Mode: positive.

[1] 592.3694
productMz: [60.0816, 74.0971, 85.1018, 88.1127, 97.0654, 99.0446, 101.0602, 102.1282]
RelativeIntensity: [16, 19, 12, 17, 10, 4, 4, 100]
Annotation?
Candidate ion formulas, none certain: C29H54NO11+, score 0.67. Under C29H54NO11+: peaks explained: 101.0602 C5H9O2+, 97.0654 C6H9O+, 85.1018 C6H13+. Elutes at 6.8 min. Collision energy 30.

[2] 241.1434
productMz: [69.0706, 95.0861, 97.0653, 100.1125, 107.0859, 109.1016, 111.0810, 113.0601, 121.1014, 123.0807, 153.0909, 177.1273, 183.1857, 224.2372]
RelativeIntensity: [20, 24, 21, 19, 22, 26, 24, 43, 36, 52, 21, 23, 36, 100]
ann: ["C5H9+", "C7H11+", "C6H9O+", null, "C8H11+", "C8H13+", "C7H11O+", "C6H9O2+", "C9H13+", "C8H11O+", "C9H13O2+", "C12H17O+", null, null]
What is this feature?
Likely formula C13H20O4 ([M+H]+, ion C13H21O4+). Confidence 0.92. The spectrum may be mixed. Elutes at 7.4 min. Collision energy 30.

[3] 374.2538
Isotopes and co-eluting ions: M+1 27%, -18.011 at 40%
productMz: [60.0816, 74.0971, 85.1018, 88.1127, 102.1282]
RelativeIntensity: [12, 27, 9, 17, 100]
ann: ["C3H10N+", "C4H12N+", "C6H13+", "C5H14N+", "C6H16N+"]
Annotation?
Best ion formula, uncertain: C19H36NO6+. Confidence 0.62. Elutes at 7.4 min. Collision energy 30.

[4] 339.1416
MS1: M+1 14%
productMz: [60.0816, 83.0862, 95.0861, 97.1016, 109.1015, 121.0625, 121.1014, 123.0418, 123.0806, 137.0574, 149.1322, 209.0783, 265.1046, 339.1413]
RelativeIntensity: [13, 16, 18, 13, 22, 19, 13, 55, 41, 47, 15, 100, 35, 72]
ann: [null, "C6H11+", "C7H11+", "C7H13+", "C8H13+", "C6H10NaO+", "C9H13+", "C5H8NaO2+", "C8H11O+", "C6H10NaO2+", "C11H17+", "C9H14NaO4+", "C12H18NaO5+", "C15H24NaO7+ (precursor)"]
Identity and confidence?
Best ion formula, uncertain: C15H24NaO7+. Confidence 0.55. Elutes at 7.5 min. Collision energy 30.

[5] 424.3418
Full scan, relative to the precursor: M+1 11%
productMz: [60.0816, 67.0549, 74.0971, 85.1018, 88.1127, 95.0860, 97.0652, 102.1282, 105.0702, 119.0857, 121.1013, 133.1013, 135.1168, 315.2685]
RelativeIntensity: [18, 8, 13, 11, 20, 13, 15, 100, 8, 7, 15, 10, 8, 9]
ann: ["C3H10N+", "C5H7+", "C4H12N+", "C6H13+", "C5H14N+", "C7H11+", "C6H9O+", "C6H16N+", "C8H9+", "C9H11+", "C9H13+", "C10H13+", "C10H15+", "C22H35O+"]
Identity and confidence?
Best ion formula, uncertain: C25H46NO4+. Confidence 0.80. Elutes at 7.5 min. Collision energy 30.
Possible structures for C25H42O4 [M+NH4]+ (probability): 0.14 Methyl Deoxycholate, COC(=O)CCC(C)C1CCC2C3CCC4CC(O)CCC4(C)C3CC(O)C12C; 0.86 none of these

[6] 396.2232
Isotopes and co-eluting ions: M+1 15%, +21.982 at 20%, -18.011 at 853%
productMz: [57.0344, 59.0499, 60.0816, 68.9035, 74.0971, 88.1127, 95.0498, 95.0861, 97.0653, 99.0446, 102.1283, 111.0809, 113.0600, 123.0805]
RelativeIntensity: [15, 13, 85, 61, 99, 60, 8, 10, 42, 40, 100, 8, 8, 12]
ann: ["C3H5O+", "C3H7O+", null, null, null, null, "C6H7O+", "C7H11+", "C6H9O+", "C5H7O2+", null, "C7H11O+", "C6H9O2+", "C8H11O+"]
Identity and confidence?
Best ion formula, uncertain: C17H34NO9+. Confidence 0.86. Elutes at 7.6 min. Collision energy 30.

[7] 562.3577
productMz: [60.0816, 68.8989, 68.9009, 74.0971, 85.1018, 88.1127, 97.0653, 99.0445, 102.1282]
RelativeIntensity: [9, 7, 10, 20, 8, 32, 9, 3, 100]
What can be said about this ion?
By mass alone: 102.1282 C6H16N+, 97.0653 C6H9O+, 88.1127 C5H14N+, 85.1018 C6H13+, 74.0971 C4H12N+, 60.0816 C3H10N+. Candidate ion formulas, none certain: C28H52NO10+, score 0.33. Elutes at 7.6 min. Collision energy 30.

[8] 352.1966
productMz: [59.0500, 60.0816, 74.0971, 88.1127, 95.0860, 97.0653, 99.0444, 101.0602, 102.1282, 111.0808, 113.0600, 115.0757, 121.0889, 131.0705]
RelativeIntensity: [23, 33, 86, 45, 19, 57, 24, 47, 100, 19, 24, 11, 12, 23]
ann: ["C3H7O+", null, null, null, "C7H11+", "C6H9O+", "C5H7O2+", "C5H9O2+", null, "C7H11O+", "C6H9O2+", "C6H11O2+", null, "C6H11O3+"]
Annotation?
Best ion formula, uncertain: C15H30NO8+. Confidence 0.78. The spectrum may be mixed. Elutes at 7.7 min. Collision energy 30.

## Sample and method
Species: Homo sapiens
MS platform: Thermo Q Exactive Orbitrap
Sample metadata: material: pancreatic cancer cells; extract: methanol/MTBE/water lipid extraction (upper MTBE phase); strain: MiaPaCa-2; chromatography: Reversed phase; Cadenza CD-C18 HPLC column (3.0 μm) 2.0 mm i.d. x 150 mm length (Imtakt, CD025)
Title: The effects of cystine limitation stress adaptation (CLSA) to lipidomics changes in pancreatic cancer cells
